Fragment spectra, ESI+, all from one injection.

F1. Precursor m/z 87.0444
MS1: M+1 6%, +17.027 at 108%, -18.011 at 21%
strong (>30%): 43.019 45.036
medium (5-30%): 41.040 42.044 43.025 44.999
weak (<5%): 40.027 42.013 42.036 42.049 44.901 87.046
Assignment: Composition C4H7O2+; not identified further. This scan alone may not settle the call. Some main peaks are unassigned, so the spectrum may be mixed. Eluted at 6.0 min.

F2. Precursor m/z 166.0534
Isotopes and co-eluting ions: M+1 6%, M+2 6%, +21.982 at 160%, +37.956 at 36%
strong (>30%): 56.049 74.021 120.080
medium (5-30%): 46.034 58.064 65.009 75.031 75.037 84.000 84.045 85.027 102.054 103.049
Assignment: Main product ions: 102.054 C4H8NO2+, 84.045 C4H6NO+, 58.064 C3H8N+, 56.049 C3H6N+. [M+H]+ of C5H11NO3S, probably Methionine sulfoxide, C[S+]([O-])CCC(N)C(=O)O. Eluted at 6.0 min.
Possible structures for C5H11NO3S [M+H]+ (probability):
Methionine sulfoxide, C[S+]([O-])CCC(N)C(=O)O (83%)
none of these (17%)

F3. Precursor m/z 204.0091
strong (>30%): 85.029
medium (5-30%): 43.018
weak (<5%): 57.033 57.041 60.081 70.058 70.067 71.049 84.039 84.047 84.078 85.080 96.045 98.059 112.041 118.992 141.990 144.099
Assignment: [M+K]+ of C5H11NO3S, probably Methionine sulfoxide, C[S+]([O-])CCC(N)C(=O)O. This ion alone may not settle the call. The spectrum may be mixed. Eluted at 6.0 min.

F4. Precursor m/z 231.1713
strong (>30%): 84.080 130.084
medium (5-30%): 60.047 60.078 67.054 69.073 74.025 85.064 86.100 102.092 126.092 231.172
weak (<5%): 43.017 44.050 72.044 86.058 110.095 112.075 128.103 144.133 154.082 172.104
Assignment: Low-mass fragments fit 126.092 C7H12NO+, 84.080 C5H10N+, 67.054 C5H7+. Formula: undetermined. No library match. Eluted at 6.0 min.

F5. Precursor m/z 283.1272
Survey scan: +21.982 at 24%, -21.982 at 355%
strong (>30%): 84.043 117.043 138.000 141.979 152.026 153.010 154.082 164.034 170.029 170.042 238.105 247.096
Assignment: Precursor loses CH3NO to 238.105. Tentative composition C11H20N2NaO5+. This ion alone may not settle the call. Eluted at 6.0 min.

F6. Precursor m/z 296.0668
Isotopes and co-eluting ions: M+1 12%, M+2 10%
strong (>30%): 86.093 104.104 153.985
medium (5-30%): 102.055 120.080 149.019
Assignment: Tentative composition C8H20KNO6P+. This ion alone may not settle the call. Some main peaks are unassigned, so the spectrum may be mixed. Eluted at 6.1 min.

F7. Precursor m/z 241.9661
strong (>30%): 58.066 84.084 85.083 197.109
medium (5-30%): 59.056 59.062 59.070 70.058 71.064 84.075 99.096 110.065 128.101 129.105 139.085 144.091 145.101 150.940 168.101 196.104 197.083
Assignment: Formula: undetermined. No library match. The spectrum may be mixed. Eluted at 6.1 min.

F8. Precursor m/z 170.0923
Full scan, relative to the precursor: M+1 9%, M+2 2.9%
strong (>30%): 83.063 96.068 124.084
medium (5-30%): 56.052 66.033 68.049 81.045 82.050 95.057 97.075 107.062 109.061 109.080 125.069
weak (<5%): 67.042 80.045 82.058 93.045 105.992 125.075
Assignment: Composition C7H12N3O2+; not identified further. This scan alone may not settle the call. Eluted at 6.1 min.

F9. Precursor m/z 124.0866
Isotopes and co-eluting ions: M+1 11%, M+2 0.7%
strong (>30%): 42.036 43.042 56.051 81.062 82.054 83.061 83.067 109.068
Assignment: Composition C6H10N3+; not identified further. This scan alone may not settle the call. Some main peaks are unassigned, so the spectrum may be mixed. Eluted at 6.2 min.

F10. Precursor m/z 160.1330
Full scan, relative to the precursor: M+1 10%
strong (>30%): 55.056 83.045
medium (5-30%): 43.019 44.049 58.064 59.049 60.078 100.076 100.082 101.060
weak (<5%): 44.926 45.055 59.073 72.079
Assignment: Precursor loses C3H9N to 101.060. Tentative composition C8H18NO2+. The call may need more than this one scan. Eluted at 6.2 min.

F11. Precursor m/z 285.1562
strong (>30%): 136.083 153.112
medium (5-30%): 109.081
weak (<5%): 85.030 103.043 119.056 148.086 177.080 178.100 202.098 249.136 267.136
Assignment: Precursor loses C5H8O4 to 153.112. Ranked ion formulas (unconfirmed): C12H21N4O4+ (73% of fragment height). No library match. Eluted at 6.2 min.

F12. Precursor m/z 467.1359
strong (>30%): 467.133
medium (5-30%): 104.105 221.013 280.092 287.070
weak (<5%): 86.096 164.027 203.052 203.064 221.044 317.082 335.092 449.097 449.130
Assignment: Precursor loses C5H8O4 to 335.092, C6H12O6 to 287.070. Low-mass fragments fit 104.105 C5H14NO+, 86.096 C5H12N+. Formula: undetermined. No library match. Eluted at 6.2 min.

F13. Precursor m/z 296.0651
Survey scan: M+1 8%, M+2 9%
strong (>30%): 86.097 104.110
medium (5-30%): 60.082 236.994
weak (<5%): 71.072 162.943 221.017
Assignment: Composition C8H20KNO6P+; not identified further. This ion alone may not settle the call. Some main peaks are unassigned, so the spectrum may be mixed. Eluted at 6.2 min.

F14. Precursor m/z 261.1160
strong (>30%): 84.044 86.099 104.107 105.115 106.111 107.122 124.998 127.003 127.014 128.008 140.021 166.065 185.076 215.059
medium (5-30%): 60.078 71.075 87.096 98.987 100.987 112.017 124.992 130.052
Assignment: Low-mass fragments fit 105.115 C3H13N4+. Formula: undetermined. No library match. The spectrum may be mixed. Eluted at 6.2 min.

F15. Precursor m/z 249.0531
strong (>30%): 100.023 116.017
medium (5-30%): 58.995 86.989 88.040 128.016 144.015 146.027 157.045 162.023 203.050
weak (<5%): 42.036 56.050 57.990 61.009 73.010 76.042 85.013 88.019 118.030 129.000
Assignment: Ion C8H13N2O5S+, likely [M+H]+ of C8H12N2O5S; structure open. Likely class: Carboxylic acids and derivatives. Eluted at 6.2 min.
Possible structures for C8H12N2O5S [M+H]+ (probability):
CC1(C(=O)O)NC(C(=O)NCC(=O)O)CS1 (in silico) (17%)
O=C(O)CNC(=O)C1CSCC(C(=O)O)N1 (in silico) (3%)
none of these (80%)

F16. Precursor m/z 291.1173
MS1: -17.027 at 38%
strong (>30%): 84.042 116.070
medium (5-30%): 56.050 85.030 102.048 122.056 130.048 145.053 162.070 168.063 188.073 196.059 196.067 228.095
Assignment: Main product ions: 196.059 C9H10NO4+, 116.070 C5H10NO2+, 56.050 C3H6N+. Ion C11H19N2O7+, likely [M+H]+ of C11H18N2O7; structure open. Eluted at 6.2 min.

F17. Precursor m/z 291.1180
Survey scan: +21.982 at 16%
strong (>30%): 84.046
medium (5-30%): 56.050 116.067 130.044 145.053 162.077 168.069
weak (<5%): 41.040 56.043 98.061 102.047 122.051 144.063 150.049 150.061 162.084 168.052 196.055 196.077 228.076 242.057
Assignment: Ion C11H19N2O7+, likely [M+H]+ of C11H18N2O7; structure open. This scan alone may not settle the call. Eluted at 6.2 min.
Possible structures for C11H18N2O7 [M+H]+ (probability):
COC(=O)CCC(NC(=O)CCC(N)C(=O)O)C(=O)O (in silico) (19%)
COC(=O)C(N)CCC(=O)NC(CCC(=O)O)C(=O)O (3%)
none of these (78%)

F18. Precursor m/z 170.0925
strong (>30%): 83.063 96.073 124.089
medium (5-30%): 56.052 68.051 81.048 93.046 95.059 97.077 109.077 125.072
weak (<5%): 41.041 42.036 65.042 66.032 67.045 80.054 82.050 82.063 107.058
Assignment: Composition C7H12N3O2+; not identified further. This scan alone may not settle the call. Some main peaks are unassigned, so the spectrum may be mixed. Eluted at 6.3 min.

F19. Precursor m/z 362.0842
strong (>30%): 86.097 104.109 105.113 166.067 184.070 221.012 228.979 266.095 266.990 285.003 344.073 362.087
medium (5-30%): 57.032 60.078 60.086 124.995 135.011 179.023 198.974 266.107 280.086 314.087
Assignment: Precursor loses H2O to 344.073. Low-mass fragments fit 86.097 C5H12N+, 57.032 C3H5O+. Formula: undetermined. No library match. Eluted at 6.3 min.

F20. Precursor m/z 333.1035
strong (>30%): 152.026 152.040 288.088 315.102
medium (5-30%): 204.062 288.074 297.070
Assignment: Precursor loses C5H7NO3 to 204.062. Composition C14H18N2NaO6+; not identified further. This ion alone may not settle the call. Eluted at 6.3 min.

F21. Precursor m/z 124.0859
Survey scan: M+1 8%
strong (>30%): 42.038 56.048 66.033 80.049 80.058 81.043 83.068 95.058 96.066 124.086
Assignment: Fragments: 80.049 C5H6N+, 66.033 C4H4N+. Composition C6H10N3+; not identified further. May be an in-source fragment. Some main peaks are unassigned, so the spectrum may be mixed. Eluted at 6.3 min.

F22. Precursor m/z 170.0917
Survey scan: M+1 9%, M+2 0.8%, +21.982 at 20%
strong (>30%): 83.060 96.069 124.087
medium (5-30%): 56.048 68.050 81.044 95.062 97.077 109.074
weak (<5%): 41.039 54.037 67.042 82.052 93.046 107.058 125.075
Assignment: Precursor loses CH2O2 to 124.087. [M+H]+ of C7H11N3O2, probably 1-Methyl-L-histidine, Cn1cnc(CC(N)C(=O)O)c1. Eluted at 6.3 min.
Possible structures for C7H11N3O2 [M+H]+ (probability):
1-Methyl-L-histidine, Cn1cnc(CC(N)C(=O)O)c1 (88%)
none of these (12%)

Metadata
Organism: Homo sapiens
Acquired on: ABI Sciex 6600 TripleTOF
Run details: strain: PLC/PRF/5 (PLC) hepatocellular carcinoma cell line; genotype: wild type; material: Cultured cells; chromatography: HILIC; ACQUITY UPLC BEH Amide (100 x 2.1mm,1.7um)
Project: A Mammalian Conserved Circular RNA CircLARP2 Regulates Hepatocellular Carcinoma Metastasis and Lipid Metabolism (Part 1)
